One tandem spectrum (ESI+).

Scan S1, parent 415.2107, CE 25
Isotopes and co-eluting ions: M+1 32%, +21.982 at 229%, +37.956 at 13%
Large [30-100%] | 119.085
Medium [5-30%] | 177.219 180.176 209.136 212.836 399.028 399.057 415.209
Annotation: Tentative composition C24H31O6+. Confidence 0.81. Eluted at 3.9 min.
Candidates, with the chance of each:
  Schizandrin, COc1cc2c(c(OC)c1OC)-c1c(cc(OC)c(OC)c1OC)CC(C)(O)C(C)C2 as [M+H-H2O]+, p=33%
  Dimethyldibenzylidene sorbitol, Cc1ccc(C2OC3COC(c4ccc(C)c(C)c4)OC3C(C(O)CO)O2)cc1C as [M+H]+, p=6%
  CCc1ccc(C2OC3COC(c4ccc(CC)cc4)OC3C(C(O)CO)O2)cc1 as [M+H]+, p=3%
  not listed, p=58%
Annotated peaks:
  119.085 C9H11+
  415.209 precursor

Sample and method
Species: Hevea pauciflora
Instrument: Thermo LTQ XL
Method: positive mode, reversed phase C18
Material: latex
Run details: sample source: Latex; species: H. pauciflora; chromatography: Reversed phase; CERI L-column3 C18 Metal-Free column (100 x 2mm, 2µm)
Dataset: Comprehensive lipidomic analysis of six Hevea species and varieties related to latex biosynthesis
